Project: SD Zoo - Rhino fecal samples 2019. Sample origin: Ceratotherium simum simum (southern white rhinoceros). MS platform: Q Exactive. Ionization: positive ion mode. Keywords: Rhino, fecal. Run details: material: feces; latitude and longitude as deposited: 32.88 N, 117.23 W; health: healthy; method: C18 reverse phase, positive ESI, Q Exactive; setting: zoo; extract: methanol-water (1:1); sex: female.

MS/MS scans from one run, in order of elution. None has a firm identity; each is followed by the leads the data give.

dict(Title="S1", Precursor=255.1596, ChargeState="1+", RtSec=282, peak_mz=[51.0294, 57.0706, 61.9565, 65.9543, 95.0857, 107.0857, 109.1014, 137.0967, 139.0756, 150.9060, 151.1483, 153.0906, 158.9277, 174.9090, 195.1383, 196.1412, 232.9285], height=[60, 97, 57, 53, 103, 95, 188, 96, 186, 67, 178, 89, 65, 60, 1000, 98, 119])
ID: C14H23O4+; most likely C14H22O4 as [M+H]+. No structure assigned. Estimated probability 0.85.
Fragment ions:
195.1383 C12H19O2+ (loss of C2H4O2)
153.0906 C9H13O2+ (loss of C5H10O2)
151.1483 C11H19+ (loss of C3H4O4)
139.0756 C8H11O2+ (loss of C6H12O2)
137.0967 C9H13O+ (loss of C5H10O3)
109.1014 C8H13+ (loss of C6H10O4)
107.0857 C8H11+ (loss of C6H12O4)
95.0857 C7H11+ (loss of C7H12O4)
57.0706 C4H9+ (loss of C10H14O4)

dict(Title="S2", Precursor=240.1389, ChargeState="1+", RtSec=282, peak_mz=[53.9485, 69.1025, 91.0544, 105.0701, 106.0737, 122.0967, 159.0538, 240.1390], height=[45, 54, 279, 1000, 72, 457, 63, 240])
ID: [M+H]+ of C16H17NO, probably 2-phenyl-N-(2-phenylethyl)acetamide, O=C(Cc1ccccc1)NCCc1ccccc1. Estimated probability 0.72.
Candidates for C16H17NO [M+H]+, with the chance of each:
2-phenyl-N-(2-phenylethyl)acetamide, O=C(Cc1ccccc1)NCCc1ccccc1: 0.72
something else: 0.28
Fragment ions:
240.1390 C16H18NO+ precursor
122.0967 C8H12N+ (piece *NCCc1ccccc1)
105.0701 C8H9+ (piece *CCc1ccccc1)
91.0544 C7H7+ benzyl/tropylium

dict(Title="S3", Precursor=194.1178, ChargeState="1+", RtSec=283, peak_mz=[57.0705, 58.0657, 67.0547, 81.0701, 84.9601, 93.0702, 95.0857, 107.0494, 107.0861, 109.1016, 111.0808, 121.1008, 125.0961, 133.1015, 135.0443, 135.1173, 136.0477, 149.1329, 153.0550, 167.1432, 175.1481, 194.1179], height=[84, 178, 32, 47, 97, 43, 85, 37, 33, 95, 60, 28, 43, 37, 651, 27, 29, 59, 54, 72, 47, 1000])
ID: C11H16NO2+; most likely C11H16NO2 as [M]+. No structure assigned. Estimated probability 0.79.
Candidates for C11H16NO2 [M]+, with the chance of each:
(4-carboxyphenyl)methyl-trimethylazanium, C[N+](C)(C)Cc1ccc(C(=O)O)cc1: 0.46
something else: 0.54
Fragment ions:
194.1179 C11H16NO2+ precursor
135.1173 C10H15+ (loss of CHNO2)
135.0443 C8H7O2+ (loss of C3H9N)
133.1015 C10H13+ (loss of CH3NO2)
125.0961 C8H13O+ (loss of C3H3NO)
121.1008 C9H13+ (loss of C2H3NO2)
111.0808 C7H11O+ (loss of C4H5NO)
109.1016 C8H13+ (loss of C3H3NO2)
107.0861 C8H11+ (loss of C3H5NO2)
107.0494 C7H7O+ (loss of C4H9NO)
95.0857 C7H11+ (loss of C4H5NO2)
93.0702 C7H9+ (loss of C4H7NO2)
81.0701 C6H9+ (loss of C5H7NO2)
67.0547 C5H7+ (loss of C6H9NO2)
58.0657 C3H8N+ (loss of C8H8O2)
57.0705 C4H9+ (loss of C7H7NO2)

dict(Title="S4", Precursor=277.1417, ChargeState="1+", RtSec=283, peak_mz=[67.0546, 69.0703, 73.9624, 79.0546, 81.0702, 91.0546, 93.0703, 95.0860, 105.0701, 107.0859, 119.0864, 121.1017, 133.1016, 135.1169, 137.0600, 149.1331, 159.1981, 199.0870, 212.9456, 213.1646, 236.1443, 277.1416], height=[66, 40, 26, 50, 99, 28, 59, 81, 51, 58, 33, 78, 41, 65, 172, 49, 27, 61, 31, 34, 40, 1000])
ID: C14H22NaO4+; most likely C14H22O4 as [M+Na]+. No structure assigned. Another ion of the same compound would help confirm this. Estimated probability 0.83.
Fragment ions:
277.1416 C14H22NaO4+ precursor
149.1331 C11H17+ (loss of C3H5NaO4)
137.0600 C8H9O2+ (loss of C6H13NaO2)
135.1169 C10H15+ (loss of C4H7NaO4)
133.1016 C10H13+ (loss of C4H9NaO4)
121.1017 C9H13+ (loss of C5H9NaO4)
119.0864 C9H11+ (loss of C5H11NaO4)
107.0859 C8H11+ (loss of C6H11NaO4)
105.0701 C8H9+ (loss of C6H13NaO4)
95.0860 C7H11+ (loss of C7H11NaO4)
93.0703 C7H9+ (loss of C7H13NaO4)
91.0546 C7H7+ (loss of C7H15NaO4)
81.0702 C6H9+ (loss of C8H13NaO4)
79.0546 C6H7+ (loss of C8H15NaO4)
69.0703 C5H9+
67.0546 C5H7+

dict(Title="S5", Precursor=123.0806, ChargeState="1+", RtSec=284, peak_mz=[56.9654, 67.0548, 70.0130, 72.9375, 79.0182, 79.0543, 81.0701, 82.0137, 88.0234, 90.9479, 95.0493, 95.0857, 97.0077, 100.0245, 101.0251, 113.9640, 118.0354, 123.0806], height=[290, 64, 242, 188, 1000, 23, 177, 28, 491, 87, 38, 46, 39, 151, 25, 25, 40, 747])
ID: C8H11O+; most likely C8H10O as [M+H]+. No structure assigned.

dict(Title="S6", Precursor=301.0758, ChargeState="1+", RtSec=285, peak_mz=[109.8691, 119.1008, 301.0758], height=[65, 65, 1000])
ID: Ion formula probably C18H15NaOP+. Another ion of the same compound would help confirm this.

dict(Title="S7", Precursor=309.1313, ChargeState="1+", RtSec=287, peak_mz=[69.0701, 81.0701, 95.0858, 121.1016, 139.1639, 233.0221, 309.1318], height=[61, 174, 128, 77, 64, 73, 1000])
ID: Ion formula probably C14H22NaO6+. A better scan would help confirm this. Estimated probability 0.80.
Fragment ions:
309.1318 C14H22NaO6+ precursor
121.1016 C9H13+ (loss of C5H9NaO6)
95.0858 C7H11+
81.0701 C6H9+
69.0701 C5H9+

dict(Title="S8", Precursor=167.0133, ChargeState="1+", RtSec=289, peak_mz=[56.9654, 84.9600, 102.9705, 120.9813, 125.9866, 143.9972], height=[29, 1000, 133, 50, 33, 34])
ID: Reads as inorganic or metal-containing ion. Estimated probability 0.80.

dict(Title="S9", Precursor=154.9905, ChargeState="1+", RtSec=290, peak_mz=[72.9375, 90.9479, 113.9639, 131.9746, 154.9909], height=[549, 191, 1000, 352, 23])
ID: Reads as inorganic or metal-containing ion. Estimated probability 0.80.

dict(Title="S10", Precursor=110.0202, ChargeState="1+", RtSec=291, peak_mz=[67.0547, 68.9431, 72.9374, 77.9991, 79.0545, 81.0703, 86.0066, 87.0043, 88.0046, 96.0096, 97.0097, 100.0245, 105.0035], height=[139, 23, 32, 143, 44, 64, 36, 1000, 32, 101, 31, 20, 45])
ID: Unassigned.

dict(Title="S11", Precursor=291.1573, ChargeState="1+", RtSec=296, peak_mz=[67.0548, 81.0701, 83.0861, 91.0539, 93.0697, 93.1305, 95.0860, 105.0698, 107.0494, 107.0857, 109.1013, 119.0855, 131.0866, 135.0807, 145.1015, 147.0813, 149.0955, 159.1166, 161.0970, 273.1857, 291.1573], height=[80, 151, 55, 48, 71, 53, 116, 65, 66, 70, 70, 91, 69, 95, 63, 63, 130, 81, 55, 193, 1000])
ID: C15H24NaO4+; most likely C15H24O4 as [M+Na]+. No structure assigned. Estimated probability 0.74.
Fragment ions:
291.1573 C15H24NaO4+ precursor
161.0970 C11H13O+ (loss of C4H11NaO3)
159.1166 C12H15+ (loss of C3H9NaO4)
149.0955 C10H13O+ (loss of C5H11NaO3)
147.0813 C10H11O+ (loss of C5H13NaO3)
145.1015 C11H13+ (loss of C4H11NaO4)
135.0807 C9H11O+ (loss of C6H13NaO3)
131.0866 C10H11+ (loss of C5H13NaO4)
119.0855 C9H11+ (loss of C6H13NaO4)
109.1013 C8H13+ (loss of C7H11NaO4)
107.0857 C8H11+ (loss of C7H13NaO4)
107.0494 C7H7O+ (loss of C8H17NaO3)
105.0698 C8H9+ (loss of C7H15NaO4)
95.0860 C7H11+ (loss of C8H13NaO4)
93.0697 C7H9+ (loss of C8H15NaO4)
91.0539 C7H7+
83.0861 C6H11+
81.0701 C6H9+
67.0548 C5H7+

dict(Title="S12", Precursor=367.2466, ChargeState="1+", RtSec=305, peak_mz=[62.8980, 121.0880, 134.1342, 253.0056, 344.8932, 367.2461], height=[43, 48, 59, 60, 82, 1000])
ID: Ion formula probably C19H36NaO5+. A better scan would help confirm this.

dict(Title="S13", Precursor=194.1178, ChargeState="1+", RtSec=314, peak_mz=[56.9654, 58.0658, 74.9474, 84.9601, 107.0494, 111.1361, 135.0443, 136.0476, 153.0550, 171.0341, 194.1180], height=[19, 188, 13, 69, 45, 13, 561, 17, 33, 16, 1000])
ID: Tentatively (4-carboxyphenyl)methyl-trimethylazanium, C[N+](C)(C)Cc1ccc(C(=O)O)cc1 (C11H16NO2, [M]+). Estimated probability 0.57.
Candidates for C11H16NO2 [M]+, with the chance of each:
(4-carboxyphenyl)methyl-trimethylazanium, C[N+](C)(C)Cc1ccc(C(=O)O)cc1: 0.57
(3-carboxyphenyl)methyl-trimethylazanium, C[N+](C)(C)Cc1cccc(C(=O)O)c1: 0.06
something else: 0.37
Fragment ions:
194.1180 C11H16NO2+ precursor
135.0443 C8H7O2+ (loss of C3H9N)
107.0494 C7H7O+ (loss of C4H9NO)
58.0658 C3H8N+ (loss of C8H8O2)

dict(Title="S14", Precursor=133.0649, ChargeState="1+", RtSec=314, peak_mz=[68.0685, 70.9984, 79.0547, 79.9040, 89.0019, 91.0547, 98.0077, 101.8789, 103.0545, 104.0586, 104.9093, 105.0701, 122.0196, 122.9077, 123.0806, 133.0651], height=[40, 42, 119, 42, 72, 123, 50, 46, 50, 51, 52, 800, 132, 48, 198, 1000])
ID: The ion is C9H9O+. A better scan would help confirm this. Estimated probability 0.98.
Fragment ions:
133.0651 C9H9O+ precursor
105.0701 C8H9+ (loss of CO)
103.0545 C8H7+ (loss of CH2O)
91.0547 C7H7+ (loss of C2H2O)
79.0547 C6H7+ (loss of C3H2O)

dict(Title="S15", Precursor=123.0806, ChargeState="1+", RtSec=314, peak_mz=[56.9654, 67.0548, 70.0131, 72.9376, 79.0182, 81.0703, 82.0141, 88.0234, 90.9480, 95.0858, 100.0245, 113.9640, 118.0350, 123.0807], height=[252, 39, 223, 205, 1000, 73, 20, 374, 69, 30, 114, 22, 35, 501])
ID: C8H11O+; most likely C8H10O as [M+H]+. No structure assigned.
